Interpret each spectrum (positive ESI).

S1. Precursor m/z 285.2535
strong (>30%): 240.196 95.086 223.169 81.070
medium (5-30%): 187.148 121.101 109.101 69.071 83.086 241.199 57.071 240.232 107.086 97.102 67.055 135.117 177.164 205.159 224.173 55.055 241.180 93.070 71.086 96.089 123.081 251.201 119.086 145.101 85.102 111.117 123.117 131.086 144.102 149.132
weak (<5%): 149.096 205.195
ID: Losses from the precursor: CH3NO to 240.232, C2H7N to 240.196. By mass alone: 149.132 C11H17+, 135.117 C10H15+, 123.117 C9H15+, 111.117 C8H15+, 109.101 C8H13+, 97.102 C7H13+, 95.086 C7H11+, 85.102 C6H13+, 83.086 C6H11+, 81.070 C6H9+, 71.086 C5H11+, 69.071 C5H9+, 67.055 C5H7+. Retention time: 254 s.

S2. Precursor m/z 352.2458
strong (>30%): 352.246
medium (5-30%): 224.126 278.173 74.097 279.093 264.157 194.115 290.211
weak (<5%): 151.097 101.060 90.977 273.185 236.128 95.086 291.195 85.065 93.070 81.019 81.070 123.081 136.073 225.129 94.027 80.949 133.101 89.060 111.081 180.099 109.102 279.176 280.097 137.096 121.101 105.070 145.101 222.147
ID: Tentative composition C18H35NNaO4+. Estimated probability 0.64. Retention time: 252 s.
Fragment ions: 74.097: C4H12N+ | 81.019: CH5O4+ | 81.070: C6H9+ | 85.065: C5H9O+ | 93.070: C7H9+ | 94.027: C3H5NNaO+ | 95.086: C7H11+ | 101.060: C5H9O2+ | 105.070: C8H9+ | 109.102: C8H13+ | 111.081: C7H11O+ | 123.081: C8H11O+ | 133.101: C10H13+ | 136.073: C6H11NNaO+ | 137.096: C9H13O+ | 145.101: C11H13+ | 151.097: C6H15O4+ | 180.099: C8H15NNaO2+ | 194.115: C9H17NNaO2+ | 222.147: C11H21NNaO2+ | 224.126: C10H19NNaO3+ | 264.157: C13H23NNaO3+ loss of C5H12O | 291.195: C16H28NaO3+ loss of C2H7NO | 352.246: C18H35NNaO4+ (precursor)

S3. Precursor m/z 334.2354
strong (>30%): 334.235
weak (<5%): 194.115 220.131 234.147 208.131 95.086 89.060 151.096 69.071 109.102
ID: Tentative composition C18H33NNaO3+. Estimated probability 0.78. Retention time: 261 s.
Fragment ions: 69.071: C5H9+ | 95.086: C7H11+ | 109.102: C8H13+ | 194.115: C9H17NNaO2+ | 208.131: C10H19NNaO2+ | 220.131: C11H19NNaO2+ | 234.147: C12H21NNaO2+ | 334.235: C18H33NNaO3+ (precursor)

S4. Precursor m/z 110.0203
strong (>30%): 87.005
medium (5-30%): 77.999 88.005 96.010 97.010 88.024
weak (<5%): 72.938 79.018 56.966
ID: Reads as magnesium adduct ion (MgC2H4N3O+). This scan alone may not settle the call. Estimated probability 0.89. Retention time: 259 s.

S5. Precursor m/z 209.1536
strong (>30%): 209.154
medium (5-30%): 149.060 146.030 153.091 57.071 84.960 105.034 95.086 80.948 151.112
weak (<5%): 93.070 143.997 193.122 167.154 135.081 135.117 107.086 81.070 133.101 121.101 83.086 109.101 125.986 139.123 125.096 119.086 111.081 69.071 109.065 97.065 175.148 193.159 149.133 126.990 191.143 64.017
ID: Likely formula C13H20O2 ([M+H]+, ion C13H21O2+). Estimated probability 0.72. Retention time: 256 s.
Fragment ions: 57.071: C4H9+ | 69.071: C5H9+ | 81.070: C6H9+ | 83.086: C6H11+ | 93.070: C7H9+ | 95.086: C7H11+ | 97.065: C6H9O+ | 105.034: C7H5O+ | 107.086: C8H11+ | 109.065: C7H9O+ | 109.101: C8H13+ | 111.081: C7H11O+ loss of C6H10O | 119.086: C9H11+ loss of C4H10O2 | 125.096: C8H13O+ loss of C5H8O | 133.101: C10H13+ loss of C3H8O2 | 135.081: C9H11O+ loss of C4H10O | 135.117: C10H15+ loss of C3H6O2 | 149.133: C11H17+ loss of C2H4O2 | 151.112: C10H15O+ loss of C3H6O | 153.091: C9H13O2+ loss of C4H8 | 193.122: C12H17O2+ loss of CH4 | 209.154: C13H21O2+ (precursor)

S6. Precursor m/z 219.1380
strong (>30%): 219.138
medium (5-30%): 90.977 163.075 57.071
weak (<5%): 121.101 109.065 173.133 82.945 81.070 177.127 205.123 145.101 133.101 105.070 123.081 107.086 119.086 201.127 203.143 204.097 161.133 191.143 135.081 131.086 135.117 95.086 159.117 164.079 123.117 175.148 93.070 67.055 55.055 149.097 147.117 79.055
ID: Ion formula C14H19O2+; adduct and structure open. Estimated probability 0.98. Retention time: 260 s.
Fragment ions: 55.055: C4H7+ | 57.071: C4H9+ | 67.055: C5H7+ | 79.055: C6H7+ | 81.070: C6H9+ | 93.070: C7H9+ | 95.086: C7H11+ | 105.070: C8H9+ | 107.086: C8H11+ | 109.065: C7H9O+ | 119.086: C9H11+ | 123.081: C8H11O+ loss of C6H8O | 123.117: C9H15+ loss of C5H4O2 | 131.086: C10H11+ loss of C4H8O2 | 133.101: C10H13+ loss of C4H6O2 | 135.081: C9H11O+ loss of C5H8O | 135.117: C10H15+ loss of C4H4O2 | 145.101: C11H13+ loss of C3H6O2 | 147.117: C11H15+ loss of C3H4O2 | 149.097: C10H13O+ loss of C4H6O | 159.117: C12H15+ loss of C2H4O2 | 161.133: C12H17+ loss of C2H2O2 | 163.075: C10H11O2+ loss of C4H8 | 173.133: C13H17+ loss of CH2O2 | 175.148: C13H19+ loss of CO2 | 177.127: C12H17O+ loss of C2H2O | 201.127: C14H17O+ loss of H2O | 205.123: C13H17O2+ loss of CH2 | 219.138: C14H19O2+ (precursor)

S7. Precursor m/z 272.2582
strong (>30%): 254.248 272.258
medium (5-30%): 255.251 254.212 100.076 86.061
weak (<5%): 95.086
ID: Likely formula C16H33NO2 ([M+H]+, ion C16H34NO2+). Estimated probability 0.78. Retention time: 259 s.
Fragment ions: 86.061: C4H8NO+ | 95.086: C7H11+ | 100.076: C5H10NO+ | 254.248: C16H32NO+ loss of H2O | 272.258: C16H34NO2+ (precursor)
Candidates for C16H33NO2 [M+H]+, with the chance of each: 0.11 CCCCCCCCCCCCN1CCOC(O)C1 (in silico) | 0.89 something else

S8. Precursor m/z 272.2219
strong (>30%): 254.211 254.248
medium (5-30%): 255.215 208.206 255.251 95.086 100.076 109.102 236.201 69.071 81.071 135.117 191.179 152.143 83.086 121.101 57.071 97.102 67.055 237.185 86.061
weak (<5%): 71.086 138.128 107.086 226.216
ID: [M+H]+ of C15H29NO3; a weak lead is Gly-C13:0, CCCCCCCCCCCCC(=O)NCC(=O)O or something close to it. Estimated probability 0.54. Retention time: 260 s.
Fragment ions: 57.071: C4H9+ | 67.055: C5H7+ | 69.071: C5H9+ | 71.086: C5H11+ | 81.071: C6H9+ | 83.086: C6H11+ | 86.061: C4H8NO+ | 95.086: C7H11+ | 97.102: C7H13+ | 100.076: C5H10NO+ | 107.086: C8H11+ | 109.102: C8H13+ | 135.117: C10H15+ | 138.128: C9H16N+ | 152.143: C10H18N+ | 191.179: C14H23+ loss of CH7NO3 | 208.206: C14H26N+ loss of CH2O2 + H2O | 226.216: C14H28NO+ loss of CH2O2 | 236.201: C15H26NO+ loss of 2 H2O | 237.185: C15H25O2+ loss of H2O + NH3 | 254.211: C15H28NO2+ loss of H2O

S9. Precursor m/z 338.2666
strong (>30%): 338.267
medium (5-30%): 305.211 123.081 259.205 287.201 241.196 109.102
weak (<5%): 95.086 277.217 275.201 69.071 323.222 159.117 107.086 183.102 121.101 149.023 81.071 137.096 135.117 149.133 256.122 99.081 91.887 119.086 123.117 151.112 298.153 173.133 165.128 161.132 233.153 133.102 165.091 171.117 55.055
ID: Tentative composition C18H37NNaO3+. This ion alone may not settle the call. Estimated probability 0.79. Retention time: 263 s.
Fragment ions: 55.055: C4H7+ | 69.071: C5H9+ | 81.071: C6H9+ | 95.086: C7H11+ | 99.081: C6H11O+ | 107.086: C8H11+ | 109.102: C8H13+ | 119.086: C9H11+ | 123.081: C8H11O+ | 123.117: C9H15+ | 133.102: C10H13+ | 135.117: C10H15+ | 137.096: C9H13O+ | 149.133: C11H17+ | 151.112: C10H15O+ | 159.117: C12H15+ | 161.132: C12H17+ | 165.128: C11H17O+ | 173.133: C13H17+ | 338.267: C18H37NNaO3+ (precursor)

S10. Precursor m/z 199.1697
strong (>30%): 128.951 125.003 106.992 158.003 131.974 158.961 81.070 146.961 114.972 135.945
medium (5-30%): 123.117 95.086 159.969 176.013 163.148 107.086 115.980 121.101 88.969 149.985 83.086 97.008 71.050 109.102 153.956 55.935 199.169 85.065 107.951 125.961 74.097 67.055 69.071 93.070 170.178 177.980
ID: Likely formula C12H22O2 ([M+H]+, ion C12H23O2+). Much of the strong signal is not assigned to this ion. Retention time: 253 s.

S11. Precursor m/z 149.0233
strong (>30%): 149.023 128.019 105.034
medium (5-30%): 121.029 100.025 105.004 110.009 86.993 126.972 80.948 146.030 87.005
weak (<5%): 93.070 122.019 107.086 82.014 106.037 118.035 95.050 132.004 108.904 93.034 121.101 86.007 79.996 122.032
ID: Ion formula C8H5O3+; adduct and structure open. Retention time: 255 s.

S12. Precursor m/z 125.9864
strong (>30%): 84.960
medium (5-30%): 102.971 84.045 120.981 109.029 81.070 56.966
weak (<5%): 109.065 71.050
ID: Reads as calcium adduct ion (CaC3H4NO2+). Estimated probability 0.65. Retention time: 258 s.

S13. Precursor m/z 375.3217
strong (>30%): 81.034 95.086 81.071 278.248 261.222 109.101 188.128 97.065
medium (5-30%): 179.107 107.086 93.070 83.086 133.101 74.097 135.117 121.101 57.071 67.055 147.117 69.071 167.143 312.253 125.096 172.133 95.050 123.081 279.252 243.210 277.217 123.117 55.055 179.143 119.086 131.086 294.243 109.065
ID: Tentative composition C20H43N2O4+. This ion alone may not settle the call. Estimated probability 0.82. Retention time: 258 s.
Fragment ions: 55.055: C4H7+ | 57.071: C4H9+ | 67.055: C5H7+ | 69.071: C5H9+ | 74.097: C4H12N+ | 81.034: C5H5O+ | 81.071: C6H9+ | 83.086: C6H11+ | 93.070: C7H9+ | 95.050: C6H7O+ | 95.086: C7H11+ | 97.065: C6H9O+ | 107.086: C8H11+ | 109.065: C7H9O+ | 109.101: C8H13+ | 119.086: C9H11+ | 123.081: C8H11O+ | 123.117: C9H15+ | 125.096: C8H13O+ | 131.086: C10H11+ | 133.101: C10H13+ | 135.117: C10H15+ | 147.117: C11H15+ | 167.143: C11H19O+ | 172.133: C9H18NO2+ | 179.107: C11H15O2+ | 179.143: C12H19O+ | 188.128: C9H18NO3+ | 261.222: C18H29O+ | 278.248: C18H32NO+ loss of C2H11NO3 | 294.243: C18H32NO2+ loss of C2H11NO2

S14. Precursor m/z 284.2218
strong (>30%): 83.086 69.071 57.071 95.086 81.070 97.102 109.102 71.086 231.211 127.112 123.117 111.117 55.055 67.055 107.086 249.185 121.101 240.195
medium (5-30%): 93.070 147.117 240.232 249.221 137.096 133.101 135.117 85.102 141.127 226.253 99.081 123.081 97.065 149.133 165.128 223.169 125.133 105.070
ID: Likely formula C16H26O3 ([M+NH4]+, ion C16H30NO3+). Estimated probability 0.84. Retention time: 257 s.
Fragment ions: 55.055: C4H7+ | 57.071: C4H9+ | 67.055: C5H7+ | 69.071: C5H9+ | 71.086: C5H11+ | 81.070: C6H9+ | 83.086: C6H11+ | 85.102: C6H13+ | 93.070: C7H9+ | 95.086: C7H11+ | 97.065: C6H9O+ | 97.102: C7H13+ | 99.081: C6H11O+ | 105.070: C8H9+ | 107.086: C8H11+ | 109.102: C8H13+ | 111.117: C8H15+ | 123.081: C8H11O+ | 123.117: C9H15+ | 125.133: C9H17+ | 127.112: C8H15O+ | 133.101: C10H13+ | 135.117: C10H15+ | 137.096: C9H13O+ | 141.127: C9H17O+ | 147.117: C11H15+ | 149.133: C11H17+ | 165.128: C11H17O+ | 223.169: C14H23O2+ loss of C2H7NO | 249.185: C16H25O2+ loss of H2O + NH3
Candidates for C16H26O3 [M+NH4]+, with the chance of each: 0.04 5-Hexyl-2-furanhexanoic acid, CCCCCCc1ccc(CCCCCC(=O)O)o1 | 0.04 3,4-Dimethyl-5-propyl-2-furanheptanoic acid, CCCc1oc(CCCCCCC(=O)O)c(C)c1C | 0.03 5-Pentyl-2-furanheptanoic acid, CCCCCc1ccc(CCCCCCC(=O)O)o1 | 0.89 something else

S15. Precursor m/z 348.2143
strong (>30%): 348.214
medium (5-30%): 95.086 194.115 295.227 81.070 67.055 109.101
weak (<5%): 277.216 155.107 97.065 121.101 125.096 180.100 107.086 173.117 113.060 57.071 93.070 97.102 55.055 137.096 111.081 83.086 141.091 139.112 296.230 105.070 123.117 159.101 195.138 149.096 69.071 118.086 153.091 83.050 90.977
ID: Tentative composition C18H31NNaO4+. Estimated probability 0.63. Retention time: 253 s.
Fragment ions: 55.055: C4H7+ | 57.071: C4H9+ | 67.055: C5H7+ | 69.071: C5H9+ | 81.070: C6H9+ | 83.050: C5H7O+ | 83.086: C6H11+ | 93.070: C7H9+ | 95.086: C7H11+ | 97.065: C6H9O+ | 97.102: C7H13+ | 105.070: C8H9+ | 107.086: C8H11+ | 109.101: C8H13+ | 111.081: C7H11O+ | 113.060: C6H9O2+ | 118.086: C5H12NO2+ | 123.117: C9H15+ | 125.096: C8H13O+ | 137.096: C9H13O+ | 139.112: C9H15O+ | 141.091: C8H13O2+ | 149.096: C10H13O+ | 153.091: C9H13O2+ | 155.107: C9H15O2+ | 159.101: C8H15O3+ | 173.117: C9H17O3+ | 180.100: C8H15NNaO2+ | 194.115: C9H17NNaO2+ | 195.138: C12H19O2+ | 348.214: C18H31NNaO4+ (precursor)

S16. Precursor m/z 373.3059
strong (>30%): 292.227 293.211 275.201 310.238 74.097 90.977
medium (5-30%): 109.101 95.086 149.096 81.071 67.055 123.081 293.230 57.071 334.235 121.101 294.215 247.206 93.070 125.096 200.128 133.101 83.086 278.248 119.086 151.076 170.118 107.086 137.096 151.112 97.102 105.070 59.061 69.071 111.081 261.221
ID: Tentative composition C20H41N2O4+. This ion alone may not settle the call. Estimated probability 0.53. Retention time: 263 s.
Fragment ions: 57.071: C4H9+ | 59.061: C2H7N2+ | 67.055: C5H7+ | 69.071: C5H9+ | 74.097: C4H12N+ | 81.071: C6H9+ | 83.086: C6H11+ | 93.070: C7H9+ | 95.086: C7H11+ | 97.102: C7H13+ | 105.070: C8H9+ | 107.086: C8H11+ | 109.101: C8H13+ | 111.081: C7H11O+ | 119.086: C9H11+ | 123.081: C8H11O+ | 125.096: C8H13O+ | 133.101: C10H13+ | 137.096: C9H13O+ | 149.096: C10H13O+ | 151.076: C9H11O2+ | 151.112: C10H15O+ | 170.118: C9H16NO2+ | 200.128: C10H18NO3+ | 247.206: C17H27O+ | 278.248: C18H32NO+ loss of C2H9NO3 | 310.238: C18H32NO3+ loss of C2H9NO

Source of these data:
MS platform: Q Exactive
Study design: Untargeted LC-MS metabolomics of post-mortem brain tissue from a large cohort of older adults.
Sample: run type: blank
Project: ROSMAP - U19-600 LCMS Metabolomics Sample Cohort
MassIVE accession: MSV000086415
